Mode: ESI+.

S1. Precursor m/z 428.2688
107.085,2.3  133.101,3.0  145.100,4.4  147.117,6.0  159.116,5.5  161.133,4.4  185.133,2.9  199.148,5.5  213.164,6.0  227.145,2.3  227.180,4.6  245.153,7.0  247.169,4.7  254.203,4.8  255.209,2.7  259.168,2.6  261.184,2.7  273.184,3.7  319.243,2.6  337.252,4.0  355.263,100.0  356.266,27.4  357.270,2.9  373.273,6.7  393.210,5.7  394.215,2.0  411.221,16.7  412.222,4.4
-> By mass alone: 159.116 C12H15+, 147.117 C11H15+. No formula scored well. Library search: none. tR 5.2 min.

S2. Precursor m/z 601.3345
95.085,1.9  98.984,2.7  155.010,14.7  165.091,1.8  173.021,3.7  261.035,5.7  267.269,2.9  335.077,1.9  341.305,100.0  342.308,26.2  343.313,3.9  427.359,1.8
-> Probably LPI 18:0, C27H53O12P, as [M+H]+. tR 7.0 min.
Peak assignments: m/z 155.010 C3H8O5P+; m/z 341.305 C21H41O3+

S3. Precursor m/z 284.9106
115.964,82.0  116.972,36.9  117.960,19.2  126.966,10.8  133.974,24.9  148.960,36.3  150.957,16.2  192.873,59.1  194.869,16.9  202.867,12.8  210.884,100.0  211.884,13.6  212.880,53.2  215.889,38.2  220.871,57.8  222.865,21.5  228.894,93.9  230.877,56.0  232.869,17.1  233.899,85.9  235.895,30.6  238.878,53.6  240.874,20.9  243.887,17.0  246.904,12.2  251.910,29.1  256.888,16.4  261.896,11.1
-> Likely inorganic or metal-containing ion. tR 10.9 min.

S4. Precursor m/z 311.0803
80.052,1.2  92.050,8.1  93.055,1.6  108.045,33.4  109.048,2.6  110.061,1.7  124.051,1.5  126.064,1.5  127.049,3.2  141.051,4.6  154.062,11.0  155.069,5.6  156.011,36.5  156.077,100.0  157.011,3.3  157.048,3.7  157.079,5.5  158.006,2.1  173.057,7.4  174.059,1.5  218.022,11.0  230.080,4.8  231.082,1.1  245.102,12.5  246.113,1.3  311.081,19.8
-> Likely Sulfadimethoxine, COc1cc(NS(=O)(=O)c2ccc(N)cc2)nc(OC)n1 (C12H14N4O4S, [M+H]+). tR 3.9 min.
Candidates for C12H14N4O4S [M+H]+, with the chance of each: Sulfadimethoxine, COc1cc(NS(=O)(=O)c2ccc(N)cc2)nc(OC)n1 (0.79); sulphamoprine, COc1cc(OC)nc(NS(=O)(=O)c2ccc(N)cc2)n1 (0.09); Sulfadoxine, COc1ncnc(NS(=O)(=O)c2ccc(N)cc2)c1OC (0.05); none of these (0.07)
Peak assignments: m/z 92.050 C6H6N+ from *c1ccc(N)cc1; m/z 108.045 C6H6NO+; m/z 154.062 C6H8N3O2+ from *Nc1cc(OC)nc(OC)n1; m/z 156.011 C6H6NO2S+ from *S(=O)(=O)c1ccc(N)cc1; m/z 156.077 C6H10N3O2+ from *Nc1cc(OC)nc(OC)n1; m/z 218.022 C6H8N3O4S+ from *S(=O)(=O)Nc1cc(OC)nc(OC)n1; m/z 311.081 C12H15N4O4S+ (precursor)

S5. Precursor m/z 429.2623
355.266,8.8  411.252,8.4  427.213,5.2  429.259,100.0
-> Ion formula C24H38NaO5+; adduct and structure open. This scan alone may not settle the call. tR 5.1 min.

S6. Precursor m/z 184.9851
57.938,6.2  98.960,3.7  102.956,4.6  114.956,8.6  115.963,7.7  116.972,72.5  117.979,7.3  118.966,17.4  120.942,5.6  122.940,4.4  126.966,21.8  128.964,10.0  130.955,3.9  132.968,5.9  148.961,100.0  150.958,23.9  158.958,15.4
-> Likely inorganic or metal-containing ion. tR 11.0 min.

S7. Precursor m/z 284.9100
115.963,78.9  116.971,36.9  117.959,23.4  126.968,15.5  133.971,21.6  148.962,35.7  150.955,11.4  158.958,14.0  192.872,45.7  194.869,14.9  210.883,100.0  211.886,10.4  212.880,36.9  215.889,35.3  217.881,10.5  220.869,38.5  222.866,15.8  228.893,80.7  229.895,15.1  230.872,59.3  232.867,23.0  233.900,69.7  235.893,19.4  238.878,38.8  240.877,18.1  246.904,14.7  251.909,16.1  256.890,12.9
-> Likely inorganic or metal-containing ion. tR 10.3 min.

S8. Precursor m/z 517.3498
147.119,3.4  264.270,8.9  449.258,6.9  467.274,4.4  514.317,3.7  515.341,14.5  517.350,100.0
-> Ion formula probably C29H50NaO6+. This scan alone may not settle the call. tR 6.0 min.

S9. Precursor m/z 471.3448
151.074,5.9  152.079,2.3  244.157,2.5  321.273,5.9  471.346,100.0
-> Ion formula probably C28H48NaO4+. This scan alone may not settle the call. tR 7.8 min.

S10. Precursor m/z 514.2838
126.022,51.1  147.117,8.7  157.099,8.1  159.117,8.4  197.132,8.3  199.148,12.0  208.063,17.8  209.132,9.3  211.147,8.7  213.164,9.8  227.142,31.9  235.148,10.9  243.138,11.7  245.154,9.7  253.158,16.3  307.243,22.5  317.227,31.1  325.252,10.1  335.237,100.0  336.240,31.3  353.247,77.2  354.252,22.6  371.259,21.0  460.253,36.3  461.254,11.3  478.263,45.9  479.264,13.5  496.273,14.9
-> [M+H]+ of C26H43NO7S; best candidate, uncertain: 7-oxo-taurodeoxycholate, CC(CCC(=O)NCCS(=O)(=O)O)C1CCC2C3C(=O)CC4CC(O)CCC4(C)C3CC(O)C12C. tR 4.1 min.
Candidates for C26H43NO7S [M+H]+, with the chance of each: 7-oxo-taurodeoxycholate, CC(CCC(=O)NCCS(=O)(=O)O)C1CCC2C3C(=O)CC4CC(O)CCC4(C)C3CC(O)C12C (0.70); none of these (0.30)
Peak assignments: m/z 126.022 C2H8NO3S+; m/z 147.117 C11H15+; m/z 159.117 C12H15+; m/z 197.132 C15H17+; m/z 199.148 C15H19+; m/z 208.063 C7H14NO4S+; m/z 209.132 C16H17+; m/z 211.147 C16H19+; m/z 213.164 C16H21+; m/z 227.142 C16H19O+; m/z 235.148 C18H19+; m/z 243.138 C16H19O2+; m/z 245.154 C16H21O2+; m/z 253.158 C18H21O+; m/z 307.243 C23H31+; m/z 317.227 C24H29+; m/z 325.252 C23H33O+; m/z 335.237 C24H31O+; m/z 353.247 C24H33O2+; m/z 371.259 C24H35O3+; m/z 478.263 C26H40NO5S+ loss of 2 H2O; m/z 496.273 C26H42NO6S+ loss of H2O

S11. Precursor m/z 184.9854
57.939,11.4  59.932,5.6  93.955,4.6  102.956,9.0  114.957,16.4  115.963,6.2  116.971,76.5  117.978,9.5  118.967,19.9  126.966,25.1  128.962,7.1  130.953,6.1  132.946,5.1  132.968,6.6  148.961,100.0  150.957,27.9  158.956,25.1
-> Likely inorganic or metal-containing ion. tR 10.8 min.

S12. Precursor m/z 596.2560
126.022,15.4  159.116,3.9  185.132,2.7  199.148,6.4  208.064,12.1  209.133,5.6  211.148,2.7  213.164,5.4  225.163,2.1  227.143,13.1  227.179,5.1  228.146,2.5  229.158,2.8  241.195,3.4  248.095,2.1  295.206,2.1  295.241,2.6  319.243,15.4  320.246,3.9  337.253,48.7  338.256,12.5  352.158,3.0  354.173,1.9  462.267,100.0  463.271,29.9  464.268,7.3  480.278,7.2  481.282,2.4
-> Ion formula C26H46NO10S2+; adduct and structure open. tR 3.9 min.

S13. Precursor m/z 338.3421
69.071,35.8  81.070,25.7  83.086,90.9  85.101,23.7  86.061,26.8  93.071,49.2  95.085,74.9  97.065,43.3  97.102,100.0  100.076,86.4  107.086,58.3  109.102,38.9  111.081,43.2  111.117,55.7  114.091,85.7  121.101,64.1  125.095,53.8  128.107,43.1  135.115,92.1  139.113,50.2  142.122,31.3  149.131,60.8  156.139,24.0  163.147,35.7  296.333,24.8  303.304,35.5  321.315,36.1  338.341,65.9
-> C22H44NO+; most likely C22H43NO as [M+H]+. No structure assigned. Likely class: Fatty Acyls. tR 9.2 min.
Peak assignments: m/z 81.070 C6H9+; m/z 83.086 C6H11+; m/z 85.101 C6H13+; m/z 95.085 C7H11+; m/z 97.065 C6H9O+; m/z 97.102 C7H13+; m/z 100.076 C5H10NO+; m/z 107.086 C8H11+; m/z 109.102 C8H13+; m/z 111.117 C8H15+; m/z 114.091 C6H12NO+; m/z 121.101 C9H13+; m/z 125.095 C8H13O+; m/z 128.107 C7H14NO+; m/z 142.122 C8H16NO+; m/z 163.147 C12H19+; m/z 303.304 C22H39+ loss of H2O + NH3; m/z 321.315 C22H41O+ loss of NH3; m/z 338.341 C22H44NO+ (precursor)

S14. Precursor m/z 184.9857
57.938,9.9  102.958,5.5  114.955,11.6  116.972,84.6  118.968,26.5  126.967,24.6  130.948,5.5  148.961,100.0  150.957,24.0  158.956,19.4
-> Likely inorganic or metal-containing ion. tR 10.5 min.

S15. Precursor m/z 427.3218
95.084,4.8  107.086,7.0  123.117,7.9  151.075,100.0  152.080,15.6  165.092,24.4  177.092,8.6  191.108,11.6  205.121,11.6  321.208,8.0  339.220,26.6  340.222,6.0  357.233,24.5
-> Ion formula probably C28H43O3+. Possibly formed in the source. tR 7.2 min.

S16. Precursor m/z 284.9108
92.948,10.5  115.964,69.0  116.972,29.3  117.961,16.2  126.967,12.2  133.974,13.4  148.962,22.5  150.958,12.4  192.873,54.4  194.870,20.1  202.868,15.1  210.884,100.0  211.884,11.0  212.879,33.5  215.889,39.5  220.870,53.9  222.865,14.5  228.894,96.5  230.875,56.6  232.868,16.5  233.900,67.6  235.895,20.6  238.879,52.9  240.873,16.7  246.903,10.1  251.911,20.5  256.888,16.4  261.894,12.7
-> Likely inorganic or metal-containing ion. tR 10.8 min.

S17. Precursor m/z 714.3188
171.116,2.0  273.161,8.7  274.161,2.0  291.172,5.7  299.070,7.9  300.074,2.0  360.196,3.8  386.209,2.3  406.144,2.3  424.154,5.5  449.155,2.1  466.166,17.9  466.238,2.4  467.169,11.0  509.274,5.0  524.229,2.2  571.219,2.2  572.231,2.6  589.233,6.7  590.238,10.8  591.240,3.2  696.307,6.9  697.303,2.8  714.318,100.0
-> Losses from the precursor: H2O to 696.307. Ranked ion formulas (unconfirmed): C37H46F2N3O9+ (96% of fragment height); C38H47F3N3O5S+ (96% of fragment height). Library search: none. tR 4.3 min.

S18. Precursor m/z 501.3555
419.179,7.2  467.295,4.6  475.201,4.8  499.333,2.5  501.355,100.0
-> Ion formula probably C29H50NaO5+. This scan alone may not settle the call. tR 6.7 min.

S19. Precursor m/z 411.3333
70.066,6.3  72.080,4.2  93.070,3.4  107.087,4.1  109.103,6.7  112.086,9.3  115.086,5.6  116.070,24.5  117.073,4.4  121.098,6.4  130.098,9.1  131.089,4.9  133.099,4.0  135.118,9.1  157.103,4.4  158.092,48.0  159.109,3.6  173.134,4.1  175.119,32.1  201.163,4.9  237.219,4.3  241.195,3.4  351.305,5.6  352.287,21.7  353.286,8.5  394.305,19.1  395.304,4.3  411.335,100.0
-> Tentatively the lipid FA 16:1 amide of arginine (C22H42N4O3, [M+H]+). tR 5.9 min.
Peak assignments: m/z 70.066 C4H8N+; m/z 72.080 C4H10N+; m/z 93.070 C7H9+; m/z 112.086 C5H10N3+; m/z 115.086 C5H11N2O+; m/z 116.070 C5H10NO2+; m/z 130.098 C5H12N3O+; m/z 158.092 C6H12N3O2+; m/z 175.119 C6H15N4O2+; m/z 201.163 C15H21+; m/z 394.305 C22H40N3O3+ loss of NH3; m/z 411.335 C22H43N4O3+ (precursor)

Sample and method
Species: Mus musculus
Instrument: impact
Study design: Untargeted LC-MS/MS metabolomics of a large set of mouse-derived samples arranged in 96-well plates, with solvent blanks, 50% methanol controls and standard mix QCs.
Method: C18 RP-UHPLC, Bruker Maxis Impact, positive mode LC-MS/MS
